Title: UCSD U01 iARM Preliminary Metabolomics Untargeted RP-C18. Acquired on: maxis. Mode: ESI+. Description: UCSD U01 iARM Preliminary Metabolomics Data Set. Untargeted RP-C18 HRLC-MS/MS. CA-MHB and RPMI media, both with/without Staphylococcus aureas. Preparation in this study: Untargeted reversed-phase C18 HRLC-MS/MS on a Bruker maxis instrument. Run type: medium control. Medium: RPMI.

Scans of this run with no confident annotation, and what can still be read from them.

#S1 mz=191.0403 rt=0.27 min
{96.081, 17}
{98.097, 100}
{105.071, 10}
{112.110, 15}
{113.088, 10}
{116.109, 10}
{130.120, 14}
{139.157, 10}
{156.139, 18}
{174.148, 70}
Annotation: No confident match or formula.

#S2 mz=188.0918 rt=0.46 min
{77.039, 10} C6H5+
{98.061, 100} C5H8NO+ (C3H6O3 lost)
{99.065, 12}
{100.085, 8}
{102.056, 8} C4H8NO2+ (C4H6O2 lost)
{110.976, 14}
{124.079, 23}
{126.055, 13} C6H8NO2+ (C2H6O2 lost)
{127.022, 7}
{128.072, 13} C6H10NO2+ (C2H4O2 lost)
Annotation: Ion C8H14NO4+, likely [M+H]+ of C8H13NO4; structure open. Confidence 0.83.

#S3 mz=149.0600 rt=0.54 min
{79.053, 15} C6H7+ (C3H2O2 lost)
{84.047, 11}
{91.055, 18} C7H7+ (C2H2O2 lost)
{93.072, 11} C7H9+ (C2O2 lost)
{97.027, 11} C5H5O2+ (C4H4 lost)
{98.980, 13}
{103.055, 100} C8H7+ (CH2O2 lost)
{104.065, 13}
{107.046, 16}
{124.998, 11}
Annotation: Ion C9H9O2+, likely [M+H]+ of C9H8O2; structure open. Confidence 0.84.
